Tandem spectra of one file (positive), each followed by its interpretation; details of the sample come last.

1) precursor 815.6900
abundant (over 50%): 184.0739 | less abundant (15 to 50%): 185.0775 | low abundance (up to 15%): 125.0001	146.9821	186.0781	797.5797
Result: A weak lead: SM 42:2;O2, C47H93N2O6P, [M+H]+. The selected precursor is its M+2 isotope peak. Observed at 23.0 min.

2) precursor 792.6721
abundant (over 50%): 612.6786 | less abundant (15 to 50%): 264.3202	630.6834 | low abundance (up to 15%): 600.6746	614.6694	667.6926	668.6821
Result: The ion is C48H90NO7+. This scan alone may not settle the call. Observed at 23.4 min.

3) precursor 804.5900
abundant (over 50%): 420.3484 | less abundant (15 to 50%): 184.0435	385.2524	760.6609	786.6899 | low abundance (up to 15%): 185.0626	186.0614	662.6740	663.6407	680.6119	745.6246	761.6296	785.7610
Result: The ion is C47H83NO7P+. Class: Glycerophospholipids. This scan alone may not settle the call. Observed at 22.8 min.
Peak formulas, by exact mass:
- 420.3484: C26H46NO3+

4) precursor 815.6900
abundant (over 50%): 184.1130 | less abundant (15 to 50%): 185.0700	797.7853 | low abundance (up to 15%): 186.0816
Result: A weak lead: SM 42:2;O2, C47H93N2O6P, [M+H]+. The selected precursor is its M+2 isotope peak. Observed at 23.2 min.

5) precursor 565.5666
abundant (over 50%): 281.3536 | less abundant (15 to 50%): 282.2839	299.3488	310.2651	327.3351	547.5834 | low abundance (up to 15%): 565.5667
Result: The ion is C36H73N2O2+. This scan alone may not settle the call. Much of the strong signal is not assigned to this ion. Observed at 22.8 min.

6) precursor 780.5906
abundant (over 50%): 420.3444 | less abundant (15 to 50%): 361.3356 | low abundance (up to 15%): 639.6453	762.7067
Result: Best ion formula, uncertain: C45H83NO7P+. This scan alone may not settle the call. Observed at 23.0 min.

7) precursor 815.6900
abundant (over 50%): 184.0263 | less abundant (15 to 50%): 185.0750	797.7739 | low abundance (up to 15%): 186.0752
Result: Best ion formula, uncertain: C47H94N2O6P+. The selected precursor is its M+2 isotope peak. Observed at 23.4 min.

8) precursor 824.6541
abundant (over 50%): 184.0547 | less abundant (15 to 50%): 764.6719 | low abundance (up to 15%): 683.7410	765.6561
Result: Best ion formula, uncertain: C48H91NO7P+. This scan alone may not settle the call. Much of the strong signal is not assigned to this ion. Observed at 23.0 min.

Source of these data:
Sample origin: Homo sapiens
Instrument: LTQ Velos ETD
Study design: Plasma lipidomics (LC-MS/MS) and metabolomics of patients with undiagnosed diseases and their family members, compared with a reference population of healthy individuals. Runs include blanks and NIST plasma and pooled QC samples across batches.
Method: LC-MS/MS lipidomics, positive mode
Material: blood plasma
Dataset: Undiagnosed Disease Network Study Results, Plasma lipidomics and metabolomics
